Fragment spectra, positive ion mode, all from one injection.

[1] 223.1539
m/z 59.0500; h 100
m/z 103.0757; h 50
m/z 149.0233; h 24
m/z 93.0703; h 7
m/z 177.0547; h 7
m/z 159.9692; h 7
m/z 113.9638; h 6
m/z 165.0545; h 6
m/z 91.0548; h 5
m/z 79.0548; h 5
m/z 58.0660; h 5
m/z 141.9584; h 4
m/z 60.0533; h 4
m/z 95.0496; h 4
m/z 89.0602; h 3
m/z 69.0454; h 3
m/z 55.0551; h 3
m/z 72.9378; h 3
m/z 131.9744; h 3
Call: Tentatively Tetraglyme, COCCOCCOCCOCCOC or a related isomer (C10H22O5, [M+H]+). It comes off at 3.4 min.
Structure candidates for C10H22O5 [M+H]+, most likely first: Tetraglyme, COCCOCCOCCOCCOC (0.49) | other (0.51)
Peak formulas, by exact mass: m/z 59.0500 C3H7O+ | m/z 79.0548 C6H7+ | m/z 91.0548 C7H7+ | m/z 93.0703 C7H9+ | m/z 103.0757 C5H11O2+

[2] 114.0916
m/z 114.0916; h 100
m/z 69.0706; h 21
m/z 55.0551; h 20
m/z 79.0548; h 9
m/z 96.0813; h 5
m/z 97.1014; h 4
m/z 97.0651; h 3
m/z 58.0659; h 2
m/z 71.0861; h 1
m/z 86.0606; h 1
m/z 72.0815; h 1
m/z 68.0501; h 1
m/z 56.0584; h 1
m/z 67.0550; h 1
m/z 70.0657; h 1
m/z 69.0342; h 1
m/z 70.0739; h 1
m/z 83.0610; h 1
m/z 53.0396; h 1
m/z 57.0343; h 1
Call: Tentatively Caprolactam, OC1=NCCCCC1 (C6H11NO, [M+H]+). It comes off at 3.4 min.
Structure candidates for C6H11NO [M+H]+, most likely first: Caprolactam, OC1=NCCCCC1 (0.54) | Cyclohexanone oxime, ON=C1CCCCC1 (0.07) | other (0.39)
Peak formulas, by exact mass: m/z 55.0551 C4H7+ (C2H5NO lost) | m/z 58.0659 C3H8N+ (C3H4O lost) | m/z 67.0550 C5H7+ (CH5NO lost) | m/z 68.0501 C4H6N+ (C2H6O lost) | m/z 69.0706 C5H9+ (CH3NO lost) | m/z 70.0657 C4H8N+ (C2H4O lost) | m/z 71.0861 C5H11+ (HNCO lost) | m/z 72.0815 C4H10N+ (C2H2O lost) | m/z 79.0548 C6H7+ (H2O + NH3 lost) | m/z 86.0606 C4H8NO+ (C2H4 lost) | m/z 96.0813 C6H10N+ (H2O lost) | m/z 97.0651 C6H9O+ (NH3 lost) | m/z 114.0916 precursor

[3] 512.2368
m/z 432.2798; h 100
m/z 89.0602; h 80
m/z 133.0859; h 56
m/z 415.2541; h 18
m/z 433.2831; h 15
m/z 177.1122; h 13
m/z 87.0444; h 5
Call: Composition C18H42NO13S+; not identified further. Likely class: Organic sulfuric acids and derivatives. It comes off at 3.4 min.
Peak formulas, by exact mass: m/z 87.0444 C4H7O2+ | m/z 89.0602 C4H9O2+ | m/z 133.0859 C6H13O3+ | m/z 177.1122 C8H17O4+ | m/z 415.2541 C18H39O10+ (H3NO3S lost)

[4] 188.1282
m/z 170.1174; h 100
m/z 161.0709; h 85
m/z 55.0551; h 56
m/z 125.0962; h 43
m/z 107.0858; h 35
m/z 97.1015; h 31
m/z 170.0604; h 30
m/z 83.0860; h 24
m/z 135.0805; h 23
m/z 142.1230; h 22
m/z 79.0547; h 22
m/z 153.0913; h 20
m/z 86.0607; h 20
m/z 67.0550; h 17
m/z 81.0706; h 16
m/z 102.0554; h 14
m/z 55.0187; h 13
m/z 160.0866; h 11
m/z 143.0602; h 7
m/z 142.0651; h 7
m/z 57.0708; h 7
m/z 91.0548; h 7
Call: Likely formula C9H17NO3 ([M+H]+, ion C9H18NO3+). It comes off at 3.4 min.
Structure candidates for C9H17NO3 [M+H]+, most likely first: 9-amino-9-oxononanoic acid, NC(=O)CCCCCCCC(=O)O (0.41) | other (0.59)
Peak formulas, by exact mass: m/z 55.0187 C3H3O+ | m/z 55.0551 C4H7+ | m/z 57.0708 C4H9+ | m/z 67.0550 C5H7+ | m/z 79.0547 C6H7+ | m/z 81.0706 C6H9+ | m/z 83.0860 C6H11+ | m/z 86.0607 C4H8NO+ | m/z 91.0548 C7H7+ (C2H11NO3 lost) | m/z 97.1015 C7H13+ (C2H5NO3 lost) | m/z 102.0554 C4H8NO2+ (C5H10O lost) | m/z 107.0858 C8H11+ (CH7NO3 lost) | m/z 125.0962 C8H13O+ (CH5NO2 lost) | m/z 135.0805 C9H11O+ (2 H2O + NH3 lost) | m/z 142.1230 C8H16NO+ (CH2O2 lost) | m/z 153.0913 C9H13O2+ (H2O + NH3 lost) | m/z 170.1174 C9H16NO2+ (H2O lost)

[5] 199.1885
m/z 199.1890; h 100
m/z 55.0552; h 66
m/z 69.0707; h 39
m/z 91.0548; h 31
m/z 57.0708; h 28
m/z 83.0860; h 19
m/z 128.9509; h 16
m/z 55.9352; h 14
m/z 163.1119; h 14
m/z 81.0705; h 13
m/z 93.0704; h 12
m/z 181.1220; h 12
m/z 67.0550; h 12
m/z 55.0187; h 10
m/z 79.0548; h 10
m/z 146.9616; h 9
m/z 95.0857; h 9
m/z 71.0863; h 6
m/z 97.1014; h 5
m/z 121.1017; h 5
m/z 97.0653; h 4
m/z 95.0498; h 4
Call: Composition C12H24NO+; not identified further. What was isolated is the M+1 isotope of that ion. It comes off at 3.5 min.

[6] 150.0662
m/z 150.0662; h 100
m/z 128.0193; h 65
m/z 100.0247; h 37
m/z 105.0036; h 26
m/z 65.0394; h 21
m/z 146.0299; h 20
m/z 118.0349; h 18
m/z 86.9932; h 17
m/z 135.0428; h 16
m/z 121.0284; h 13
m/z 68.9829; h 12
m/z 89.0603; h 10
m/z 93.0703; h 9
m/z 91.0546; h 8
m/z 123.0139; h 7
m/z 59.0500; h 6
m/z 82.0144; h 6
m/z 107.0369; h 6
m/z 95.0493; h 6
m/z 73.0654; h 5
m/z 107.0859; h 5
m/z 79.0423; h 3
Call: By mass alone: 121.0284 C7H5O2+, 95.0493 C6H7O+, 93.0703 C7H9+, 91.0546 C7H7+, 89.0603 C4H9O2+, 73.0654 C4H9O+. Formula: undetermined. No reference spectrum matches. It comes off at 3.5 min.

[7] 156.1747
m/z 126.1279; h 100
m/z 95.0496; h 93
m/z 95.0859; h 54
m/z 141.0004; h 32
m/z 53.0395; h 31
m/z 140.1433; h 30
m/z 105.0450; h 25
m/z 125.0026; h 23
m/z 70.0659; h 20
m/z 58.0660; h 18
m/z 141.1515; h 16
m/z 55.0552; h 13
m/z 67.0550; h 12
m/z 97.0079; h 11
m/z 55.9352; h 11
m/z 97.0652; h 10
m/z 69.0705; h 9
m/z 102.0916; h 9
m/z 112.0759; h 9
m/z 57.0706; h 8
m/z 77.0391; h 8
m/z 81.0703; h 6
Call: Ion formula probably C10H22N+. Some main peaks are unassigned, so the spectrum may be mixed. It comes off at 3.5 min.

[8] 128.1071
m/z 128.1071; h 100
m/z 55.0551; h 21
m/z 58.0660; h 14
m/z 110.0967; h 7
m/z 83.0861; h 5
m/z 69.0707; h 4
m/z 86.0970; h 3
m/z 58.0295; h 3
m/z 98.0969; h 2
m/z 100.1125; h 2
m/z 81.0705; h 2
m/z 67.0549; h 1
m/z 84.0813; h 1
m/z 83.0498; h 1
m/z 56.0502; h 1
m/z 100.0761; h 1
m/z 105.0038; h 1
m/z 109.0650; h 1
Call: Likely formula C7H13NO ([M+H]+, ion C7H14NO+). It comes off at 3.6 min.
Structure candidates for C7H13NO [M+H]+, most likely first: azepane-1-carbaldehyde, O=CN1CCCCCC1 (0.07) | azocan-2-one, O=C1CCCCCCN1 (0.03) | other (0.90)
Peak formulas, by exact mass: m/z 55.0551 C4H7+ (C3H7NO lost) | m/z 56.0502 C3H6N+ (C4H8O lost) | m/z 58.0295 C2H4NO+ (C5H10 lost) | m/z 58.0660 C3H8N+ (C4H6O lost) | m/z 67.0549 C5H7+ (C2H7NO lost) | m/z 69.0707 C5H9+ (C2H5NO lost) | m/z 81.0705 C6H9+ (CH5NO lost) | m/z 83.0498 C5H7O+ (C2H7N lost) | m/z 83.0861 C6H11+ (CH3NO lost) | m/z 84.0813 C5H10N+ (C2H4O lost) | m/z 86.0970 C5H12N+ (C2H2O lost) | m/z 98.0969 C6H12N+ (CH2O lost) | m/z 100.0761 C5H10NO+ (C2H4 lost) | m/z 100.1125 C6H14N+ (CO lost) | m/z 110.0967 C7H12N+ (H2O lost) | m/z 128.1071 precursor

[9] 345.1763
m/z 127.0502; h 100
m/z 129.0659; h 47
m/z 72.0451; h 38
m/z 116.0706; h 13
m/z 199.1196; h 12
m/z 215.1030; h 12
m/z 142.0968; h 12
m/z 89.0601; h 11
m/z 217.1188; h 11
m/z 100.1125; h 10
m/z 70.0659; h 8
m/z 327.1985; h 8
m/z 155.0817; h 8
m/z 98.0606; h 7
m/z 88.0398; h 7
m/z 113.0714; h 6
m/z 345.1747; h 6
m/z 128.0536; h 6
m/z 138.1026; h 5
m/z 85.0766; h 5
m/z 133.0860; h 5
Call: Ion formula probably C14H25N4O6+. It comes off at 3.6 min.
Peak formulas, by exact mass: m/z 70.0659 C4H8N+ | m/z 72.0451 C3H6NO+ | m/z 85.0766 C4H9N2+ | m/z 88.0398 C3H6NO2+ | m/z 89.0601 C4H9O2+ | m/z 98.0606 C5H8NO+ | m/z 100.1125 C6H14N+ | m/z 113.0714 C5H9N2O+ | m/z 116.0706 C5H10NO2+ | m/z 127.0502 C5H7N2O2+ | m/z 129.0659 C5H9N2O2+ | m/z 133.0860 C6H13O3+ | m/z 138.1026 C7H12N3+ | m/z 142.0968 C6H12N3O+ | m/z 155.0817 C7H11N2O2+ | m/z 199.1196 C8H15N4O2+ | m/z 215.1030 C9H15N2O4+ | m/z 217.1188 C9H17N2O4+ | m/z 345.1747 precursor

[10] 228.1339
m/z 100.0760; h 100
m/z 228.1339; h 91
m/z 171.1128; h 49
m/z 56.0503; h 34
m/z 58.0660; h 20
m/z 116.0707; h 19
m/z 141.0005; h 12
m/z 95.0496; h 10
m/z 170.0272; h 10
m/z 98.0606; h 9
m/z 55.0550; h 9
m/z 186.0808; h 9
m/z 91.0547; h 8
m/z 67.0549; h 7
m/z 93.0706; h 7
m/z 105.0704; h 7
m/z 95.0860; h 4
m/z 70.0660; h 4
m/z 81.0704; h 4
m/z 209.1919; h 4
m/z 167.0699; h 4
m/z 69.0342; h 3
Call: Ion formula probably C10H18N3O3+. This spectrum alone may not be enough to confirm it. It comes off at 3.7 min.
Structure candidates for C10H17N3O3 [M+H]+, most likely first: CNC(=O)C(C)NC(=O)C1CCCN1C=O (in silico) (0.12) | other (0.88)
Peak formulas, by exact mass: m/z 55.0550 C4H7+ | m/z 56.0503 C3H6N+ | m/z 58.0660 C3H8N+ | m/z 67.0549 C5H7+ | m/z 91.0547 C7H7+ | m/z 93.0706 C7H9+ | m/z 95.0496 C6H7O+ | m/z 98.0606 C5H8NO+ | m/z 100.0760 C5H10NO+ | m/z 105.0704 C8H9+ | m/z 116.0707 C5H10NO2+ | m/z 171.1128 C8H15N2O2+ (C2H3NO lost) | m/z 228.1339 precursor

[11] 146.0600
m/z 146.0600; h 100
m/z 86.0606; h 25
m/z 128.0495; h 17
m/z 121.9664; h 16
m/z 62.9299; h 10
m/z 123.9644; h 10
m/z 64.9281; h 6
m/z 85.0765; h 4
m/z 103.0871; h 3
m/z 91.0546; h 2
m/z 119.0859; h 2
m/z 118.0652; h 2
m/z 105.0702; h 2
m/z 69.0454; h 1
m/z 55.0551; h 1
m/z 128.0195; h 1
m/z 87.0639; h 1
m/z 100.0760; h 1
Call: Ion formula probably C9H8NO+. It comes off at 3.7 min.

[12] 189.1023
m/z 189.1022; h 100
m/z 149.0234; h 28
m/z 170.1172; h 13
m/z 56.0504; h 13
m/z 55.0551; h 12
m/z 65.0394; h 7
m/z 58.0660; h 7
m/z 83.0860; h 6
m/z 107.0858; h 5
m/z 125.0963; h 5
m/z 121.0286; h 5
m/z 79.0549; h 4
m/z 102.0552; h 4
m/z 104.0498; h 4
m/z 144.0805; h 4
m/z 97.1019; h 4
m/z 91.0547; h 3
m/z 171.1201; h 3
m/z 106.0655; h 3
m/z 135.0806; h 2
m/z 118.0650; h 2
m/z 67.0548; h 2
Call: Ion formula probably C11H13N2O+. This spectrum alone may not be enough to confirm it. It comes off at 3.8 min.

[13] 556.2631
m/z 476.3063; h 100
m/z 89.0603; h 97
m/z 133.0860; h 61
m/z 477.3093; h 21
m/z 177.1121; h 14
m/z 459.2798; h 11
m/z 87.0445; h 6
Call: Composition C20H46NO14S+; not identified further. It comes off at 3.8 min.
Peak formulas, by exact mass: m/z 87.0445 C4H7O2+ | m/z 89.0603 C4H9O2+ | m/z 133.0860 C6H13O3+ | m/z 177.1121 C8H17O4+ | m/z 459.2798 C20H43O11+ (H3NO3S lost)

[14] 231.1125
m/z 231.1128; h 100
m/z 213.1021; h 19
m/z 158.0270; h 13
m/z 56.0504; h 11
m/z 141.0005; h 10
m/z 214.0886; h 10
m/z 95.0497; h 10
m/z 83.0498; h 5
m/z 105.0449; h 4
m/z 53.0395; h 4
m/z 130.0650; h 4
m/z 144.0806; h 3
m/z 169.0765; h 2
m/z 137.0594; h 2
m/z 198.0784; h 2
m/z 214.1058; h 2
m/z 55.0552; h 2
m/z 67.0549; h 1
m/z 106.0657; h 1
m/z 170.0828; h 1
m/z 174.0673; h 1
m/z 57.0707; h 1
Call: Tentatively 4-acetyl-1,5-dimethyl-2-phenylpyrazol-3-one, CC(=O)c1c(C)n(C)n(-c2ccccc2)c1=O (C13H14N2O2, [M+H]+). It comes off at 3.8 min.
Structure candidates for C13H14N2O2 [M+H]+, most likely first: 4-acetyl-1,5-dimethyl-2-phenylpyrazol-3-one, CC(=O)c1c(C)n(C)n(-c2ccccc2)c1=O (0.65) | CC(O)=Cc1c(C)[nH]n(-c2ccccc2)c1=O (0.04) | other (0.31)
Peak formulas, by exact mass: m/z 53.0395 C4H5+ | m/z 55.0552 C4H7+ | m/z 56.0504 C3H6N+ | m/z 57.0707 C4H9+ | m/z 67.0549 C5H7+ | m/z 83.0498 C5H7O+ | m/z 95.0497 C6H7O+ | m/z 105.0449 C6H5N2+ | m/z 106.0657 C7H8N+ | m/z 130.0650 C9H8N+ | m/z 137.0594 C8H9O2+ (C5H6N2 lost) | m/z 144.0806 C10H10N+ (C3H5NO2 lost) | m/z 169.0765 C11H9N2+ (C2H6O2 lost) | m/z 198.0784 C12H10N2O+• | m/z 213.1021 C13H13N2O+ (H2O lost) | m/z 231.1128 precursor

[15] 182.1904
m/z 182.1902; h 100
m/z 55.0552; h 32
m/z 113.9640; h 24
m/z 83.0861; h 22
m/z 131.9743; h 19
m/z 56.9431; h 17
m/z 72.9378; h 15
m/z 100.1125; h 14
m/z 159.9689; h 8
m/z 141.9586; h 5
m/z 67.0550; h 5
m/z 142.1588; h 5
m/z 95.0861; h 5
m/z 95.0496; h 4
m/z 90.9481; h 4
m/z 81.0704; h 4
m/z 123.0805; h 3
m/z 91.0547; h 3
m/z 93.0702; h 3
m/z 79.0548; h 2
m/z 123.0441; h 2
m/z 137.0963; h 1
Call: Composition C12H24N+; not identified further. It comes off at 3.8 min.

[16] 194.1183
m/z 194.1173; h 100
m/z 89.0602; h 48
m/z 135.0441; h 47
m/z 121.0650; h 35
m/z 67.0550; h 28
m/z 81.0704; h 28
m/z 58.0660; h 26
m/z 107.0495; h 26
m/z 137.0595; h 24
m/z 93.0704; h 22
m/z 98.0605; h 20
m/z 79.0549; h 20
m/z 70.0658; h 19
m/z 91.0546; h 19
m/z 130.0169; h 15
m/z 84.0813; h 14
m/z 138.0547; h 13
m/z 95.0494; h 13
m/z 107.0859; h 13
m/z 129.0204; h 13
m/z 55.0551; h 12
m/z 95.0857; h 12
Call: Neutral losses: C3H9N to 135.0441. By mass alone: 121.0650 C8H9O+, 107.0859 C8H11+, 107.0495 C7H7O+, 98.0605 C5H8NO+, 95.0857 C7H11+, 95.0494 C6H7O+, 93.0704 C7H9+, 91.0546 C7H7+, 89.0602 C4H9O2+, 84.0813 C5H10N+, 81.0704 C6H9+, 79.0549 C6H7+. Formula: undetermined. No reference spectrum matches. It comes off at 3.8 min.

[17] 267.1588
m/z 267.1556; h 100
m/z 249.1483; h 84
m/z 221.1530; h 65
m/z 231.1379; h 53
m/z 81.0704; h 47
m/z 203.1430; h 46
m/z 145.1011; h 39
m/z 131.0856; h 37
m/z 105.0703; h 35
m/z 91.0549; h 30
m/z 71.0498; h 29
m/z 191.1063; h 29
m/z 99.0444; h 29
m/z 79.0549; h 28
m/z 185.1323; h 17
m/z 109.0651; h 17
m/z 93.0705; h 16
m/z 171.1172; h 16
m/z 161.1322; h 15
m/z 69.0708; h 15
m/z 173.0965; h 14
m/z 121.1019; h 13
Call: Neutral losses: H2O to 249.1483, 2 H2O to 231.1379, CH2O2 to 221.1530, CH2O2 + H2O to 203.1430. By mass alone: 145.1011 C11H13+, 131.0856 C10H11+, 121.1019 C9H13+, 109.0651 C7H9O+, 105.0703 C8H9+, 99.0444 C5H7O2+, 93.0705 C7H9+, 91.0549 C7H7+, 81.0704 C6H9+, 71.0498 C4H7O+. Formula: undetermined. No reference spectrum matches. It comes off at 3.9 min.

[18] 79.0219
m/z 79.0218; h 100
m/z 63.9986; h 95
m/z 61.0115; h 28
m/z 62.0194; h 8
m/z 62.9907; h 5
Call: Ion formula probably C2H7OS+. It comes off at 3.9 min.
Structure candidates for C2H6OS [M+H]+, most likely first: Dimethyl sulfoxide, C[S+](C)[O-] (0.31) | 2-Mercaptoethanol, OCCS (0.04) | other (0.65)
Peak formulas, by exact mass: m/z 61.0115 C2H5S+ (H2O lost) | m/z 62.9907 CH3OS+ (CH4 lost) | m/z 79.0218 precursor

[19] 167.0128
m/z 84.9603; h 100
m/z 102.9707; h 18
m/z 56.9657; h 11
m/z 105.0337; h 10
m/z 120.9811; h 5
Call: Reads as inorganic or metal-containing ion. It comes off at 3.9 min.

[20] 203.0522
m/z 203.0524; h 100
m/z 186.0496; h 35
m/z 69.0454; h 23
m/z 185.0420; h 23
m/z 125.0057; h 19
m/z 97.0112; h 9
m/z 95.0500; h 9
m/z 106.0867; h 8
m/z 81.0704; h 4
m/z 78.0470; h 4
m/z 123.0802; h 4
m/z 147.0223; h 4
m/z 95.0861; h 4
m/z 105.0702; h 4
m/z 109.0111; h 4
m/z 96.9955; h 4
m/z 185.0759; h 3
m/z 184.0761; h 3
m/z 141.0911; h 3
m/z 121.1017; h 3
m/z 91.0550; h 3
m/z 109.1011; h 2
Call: Tentatively Diphenylsulfoxide, [O-][S+](c1ccccc1)c1ccccc1 (C12H10OS, [M+H]+). It comes off at 3.9 min.
Structure candidates for C12H10OS [M+H]+, most likely first: Diphenylsulfoxide, [O-][S+](c1ccccc1)c1ccccc1 (0.56) | other (0.44)
Peak formulas, by exact mass: m/z 78.0470 C6H6+• | m/z 91.0550 C7H7+ | m/z 95.0500 C6H7O+ | m/z 97.0112 C5H5S+ | m/z 105.0702 C8H9+ (C4H2OS lost) | m/z 109.0111 C6H5S+ (C6H6O lost) | m/z 125.0057 C6H5OS+ (C6H6 lost) | m/z 185.0420 C12H9S+ (H2O lost) | m/z 186.0496 C12H10S+• | m/z 203.0524 precursor

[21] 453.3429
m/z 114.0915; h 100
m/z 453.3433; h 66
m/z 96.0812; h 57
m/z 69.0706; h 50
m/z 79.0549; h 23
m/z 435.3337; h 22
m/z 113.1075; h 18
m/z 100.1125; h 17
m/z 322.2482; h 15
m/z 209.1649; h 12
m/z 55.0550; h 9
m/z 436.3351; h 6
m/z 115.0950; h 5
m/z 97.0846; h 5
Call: [M+H]+ of C24H44N4O4, probably O=C1CCCCCNC(=O)CCCCCNC(=O)CCCCCNC(=O)CCCCCN1. It comes off at 4.0 min.
Structure candidates for C24H44N4O4 [M+H]+, most likely first: O=C1CCCCCNC(=O)CCCCCNC(=O)CCCCCNC(=O)CCCCCN1 (0.75) | other (0.25)
Peak formulas, by exact mass: m/z 55.0550 C4H7+ | m/z 69.0706 C5H9+ | m/z 79.0549 C6H7+ | m/z 96.0812 C6H10N+ | m/z 100.1125 C6H14N+ | m/z 113.1075 C6H13N2+ | m/z 114.0915 C6H12NO+ | m/z 209.1649 C12H21N2O+ | m/z 435.3337 C24H43N4O3+ (H2O lost) | m/z 453.3433 precursor

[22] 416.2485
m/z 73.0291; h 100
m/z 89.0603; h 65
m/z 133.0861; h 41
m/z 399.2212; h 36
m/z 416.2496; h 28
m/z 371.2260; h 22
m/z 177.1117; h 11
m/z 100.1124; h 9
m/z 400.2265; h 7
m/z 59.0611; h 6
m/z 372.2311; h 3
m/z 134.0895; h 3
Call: Likely formula C17H34O10 ([M+NH4]+, ion C17H38NO10+). It comes off at 4.0 min.
Structure candidates for C17H34O10 [M+NH4]+, most likely first: O=COCCOCCOCCOCCOCCOCCOCCOCCO (in silico) (0.21) | other (0.79)
Peak formulas, by exact mass: m/z 73.0291 C3H5O2+ | m/z 89.0603 C4H9O2+ | m/z 133.0861 C6H13O3+ | m/z 177.1117 C8H17O4+ | m/z 416.2496 precursor

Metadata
Organism listed for the study: Water
Method: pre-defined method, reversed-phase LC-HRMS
Material: river water passive sampler extract
